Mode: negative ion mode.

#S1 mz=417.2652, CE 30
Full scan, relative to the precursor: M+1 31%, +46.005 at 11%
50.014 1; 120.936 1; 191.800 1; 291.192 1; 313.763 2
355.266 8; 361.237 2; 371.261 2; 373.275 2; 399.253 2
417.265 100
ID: Precursor loses H2O to 399.253, CO2 to 373.275. Tentative composition C25H37O5-. A better scan would help confirm this. RT 769 s.

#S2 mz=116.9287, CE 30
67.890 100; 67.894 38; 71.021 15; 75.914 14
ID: Reads as inorganic or metal-containing ion. RT 767 s.

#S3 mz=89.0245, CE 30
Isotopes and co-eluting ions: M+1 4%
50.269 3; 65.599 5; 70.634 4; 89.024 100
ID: Composition C3H5O3-; not identified further. A better scan would help confirm this. RT 769 s.

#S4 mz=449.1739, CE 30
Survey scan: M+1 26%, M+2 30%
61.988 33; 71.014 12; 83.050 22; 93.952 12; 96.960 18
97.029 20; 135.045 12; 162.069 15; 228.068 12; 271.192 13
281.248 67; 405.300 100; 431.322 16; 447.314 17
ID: Not annotated. RT 764 s.

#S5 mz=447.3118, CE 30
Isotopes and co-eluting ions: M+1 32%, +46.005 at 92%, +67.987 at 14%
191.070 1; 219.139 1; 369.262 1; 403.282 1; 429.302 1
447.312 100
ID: Composition C27H43O5-; not identified further. RT 768 s.

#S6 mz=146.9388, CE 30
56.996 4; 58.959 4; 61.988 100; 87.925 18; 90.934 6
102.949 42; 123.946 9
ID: Reads as inorganic or metal-containing ion. The spectrum may be mixed. RT 769 s.

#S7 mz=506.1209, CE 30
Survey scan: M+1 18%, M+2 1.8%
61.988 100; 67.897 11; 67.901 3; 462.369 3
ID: Formula candidates: C25H20N3O9-, score 0.42. RT 771 s.

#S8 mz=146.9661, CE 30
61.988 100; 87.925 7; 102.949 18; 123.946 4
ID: Reads as inorganic or metal-containing ion. A better scan would help confirm this. RT 766 s.

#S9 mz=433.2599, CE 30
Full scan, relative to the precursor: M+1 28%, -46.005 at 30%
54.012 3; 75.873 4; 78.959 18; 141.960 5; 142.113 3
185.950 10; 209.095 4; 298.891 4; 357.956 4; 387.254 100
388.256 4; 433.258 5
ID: Precursor loses CH2O2 to 387.254. Tentative composition C25H37O6-. A better scan would help confirm this. RT 768 s.

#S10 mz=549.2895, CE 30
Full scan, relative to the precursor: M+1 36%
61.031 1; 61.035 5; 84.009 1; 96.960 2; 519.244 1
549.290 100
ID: Tentative composition C30H45O7S-. RT 765 s.

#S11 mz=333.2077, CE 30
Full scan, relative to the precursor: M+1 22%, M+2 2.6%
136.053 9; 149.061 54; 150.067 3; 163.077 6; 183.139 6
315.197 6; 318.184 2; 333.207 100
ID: Precursor loses H2O to 315.197. [M-H]- of C20H30O4; best candidate, uncertain: 7'-Carboxy-gamma-chromanol, Cc1c(O)cc2c(c1C)OC(C)(CCCC(C)CCC(=O)O)CC2. RT 778 s.
Candidates for C20H30O4 [M-H]-, with the chance of each: 7'-Carboxy-gamma-chromanol, Cc1c(O)cc2c(c1C)OC(C)(CCCC(C)CCC(=O)O)CC2: 0.56; other: 0.44

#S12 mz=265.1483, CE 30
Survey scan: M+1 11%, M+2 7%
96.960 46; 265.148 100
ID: C12H25O4S-; most likely C12H26O4S as [M-H]-. No structure assigned. RT 786 s.
Candidates for C12H26O4S [M-H]-, with the chance of each: Dodecyl sulfate, CCCCCCCCCCCCOS(=O)(=O)O: 0.30; dodecan-5-yl hydrogen sulfate, CCCCCCCC(CCCC)OS(=O)(=O)O: 0.04; dodecan-4-yl hydrogen sulfate, CCCCCCCCC(CCC)OS(=O)(=O)O: 0.04; dodecan-6-yl hydrogen sulfate, CCCCCCC(CCCCC)OS(=O)(=O)O: 0.03; other: 0.59

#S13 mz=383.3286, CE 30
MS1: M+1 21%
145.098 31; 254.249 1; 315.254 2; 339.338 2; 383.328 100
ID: Tentatively 2-amino-6-(hexadecanoylamino)hexanoic acid, CCCCCCCCCCCCCCCC(=O)NCCCCC(N)C(=O)O or a related isomer (C22H44N2O3, [M-H]-). RT 777 s.
Candidates for C22H44N2O3 [M-H]-, with the chance of each: 2-amino-6-(hexadecanoylamino)hexanoic acid, CCCCCCCCCCCCCCCC(=O)NCCCCC(N)C(=O)O: 0.67; Lys-C16:0, CCCCCCCCCCCCCCCC(=O)NC(CCCCN)C(=O)O: 0.05; other: 0.28

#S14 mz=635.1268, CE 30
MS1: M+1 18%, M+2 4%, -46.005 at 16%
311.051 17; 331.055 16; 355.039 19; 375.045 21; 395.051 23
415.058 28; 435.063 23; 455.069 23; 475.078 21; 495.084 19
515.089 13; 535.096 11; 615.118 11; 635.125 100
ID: Formula candidates: C36H22F3N2O4S-, score 0.26. RT 777 s.

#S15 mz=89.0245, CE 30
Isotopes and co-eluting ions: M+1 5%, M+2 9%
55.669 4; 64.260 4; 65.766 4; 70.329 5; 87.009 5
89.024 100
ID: Composition C3H5O3-; not identified further. A better scan would help confirm this. RT 785 s.

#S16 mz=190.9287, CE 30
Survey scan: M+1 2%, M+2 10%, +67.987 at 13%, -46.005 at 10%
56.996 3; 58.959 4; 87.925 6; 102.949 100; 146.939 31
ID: Reads as inorganic or metal-containing ion. RT 766 s.

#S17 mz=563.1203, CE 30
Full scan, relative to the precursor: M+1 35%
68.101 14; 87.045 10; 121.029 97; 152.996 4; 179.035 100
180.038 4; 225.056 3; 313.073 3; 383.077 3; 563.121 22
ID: C29H23O12-; most likely C29H24O12 as [M-H]-. No structure assigned. RT 776 s.

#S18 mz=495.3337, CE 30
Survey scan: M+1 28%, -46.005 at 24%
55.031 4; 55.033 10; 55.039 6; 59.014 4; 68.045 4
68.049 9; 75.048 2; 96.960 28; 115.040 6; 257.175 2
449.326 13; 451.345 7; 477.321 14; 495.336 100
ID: No confident match or formula. RT 767 s.

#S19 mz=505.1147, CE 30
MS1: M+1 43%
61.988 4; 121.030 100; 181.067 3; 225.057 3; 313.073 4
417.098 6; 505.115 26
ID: Tentative composition C27H21O10-. RT 776 s.

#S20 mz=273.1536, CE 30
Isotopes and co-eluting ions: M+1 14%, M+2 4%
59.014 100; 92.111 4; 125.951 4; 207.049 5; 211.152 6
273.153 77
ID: Formula candidates: C14H25O3S-, score 0.51. If right, neutral C14H26O3S, [M-H]-. RT 777 s.

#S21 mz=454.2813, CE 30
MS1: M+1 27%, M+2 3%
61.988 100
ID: Tentative composition C24H40NO7-. A better scan would help confirm this. RT 786 s.

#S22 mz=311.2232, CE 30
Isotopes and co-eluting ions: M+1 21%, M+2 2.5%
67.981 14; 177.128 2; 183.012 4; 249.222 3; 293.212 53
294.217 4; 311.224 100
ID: Precursor loses H2O to 293.212. C18H31O4-; most likely C18H32O4 as [M-H]-. No structure assigned. RT 783 s.

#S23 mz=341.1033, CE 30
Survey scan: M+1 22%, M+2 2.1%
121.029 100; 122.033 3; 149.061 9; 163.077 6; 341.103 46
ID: C19H17O6-; most likely C19H18O6 as [M-H]-. No structure assigned. RT 768 s.

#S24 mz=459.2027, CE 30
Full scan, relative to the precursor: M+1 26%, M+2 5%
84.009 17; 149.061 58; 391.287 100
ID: Tentative composition C25H31O8-. RT 765 s.

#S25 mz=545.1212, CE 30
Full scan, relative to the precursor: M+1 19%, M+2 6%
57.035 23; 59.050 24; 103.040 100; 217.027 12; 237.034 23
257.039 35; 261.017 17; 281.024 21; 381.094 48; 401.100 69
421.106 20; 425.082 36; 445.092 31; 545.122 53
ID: Unknown. RT 766 s.

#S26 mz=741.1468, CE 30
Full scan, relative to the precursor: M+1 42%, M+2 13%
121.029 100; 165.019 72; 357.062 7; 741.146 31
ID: [M-H]- of C38H30O16; best candidate, uncertain: O=C(O)c1ccc(C(=O)OCCOC(=O)c2ccc(C(=O)OCCOC(=O)c3ccc(C(=O)OCCOC(=O)c4ccc(C(=O)O)cc4)cc3)cc2)cc1. RT 768 s.
Candidates for C38H30O16 [M-H]-, with the chance of each: O=C(O)c1ccc(C(=O)OCCOC(=O)c2ccc(C(=O)OCCOC(=O)c3ccc(C(=O)OCCOC(=O)c4ccc(C(=O)O)cc4)cc3)cc2)cc1: 0.56; O=C(O)c1cccc(C(=O)OCCOC(=O)c2cccc(C(=O)OCCOC(=O)c3cccc(C(=O)OCCOC(=O)c4cccc(C(=O)O)c4)c3)c2)c1 (in silico): 0.03; other: 0.41

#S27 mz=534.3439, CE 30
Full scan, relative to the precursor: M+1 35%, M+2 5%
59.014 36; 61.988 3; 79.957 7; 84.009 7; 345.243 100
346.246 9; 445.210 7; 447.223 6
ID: Unassigned. RT 764 s.

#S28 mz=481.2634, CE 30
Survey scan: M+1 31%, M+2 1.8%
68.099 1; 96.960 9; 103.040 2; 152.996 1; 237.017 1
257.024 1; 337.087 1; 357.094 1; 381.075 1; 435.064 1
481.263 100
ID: Tentative composition C26H41O6S-. RT 760 s.

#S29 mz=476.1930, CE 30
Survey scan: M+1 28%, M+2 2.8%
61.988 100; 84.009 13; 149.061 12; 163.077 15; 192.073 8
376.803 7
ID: Formula candidates: C24H30NO9-, score 0.89. RT 764 s.

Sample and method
Instrument: Thermo Scientific Q Exactive Plus
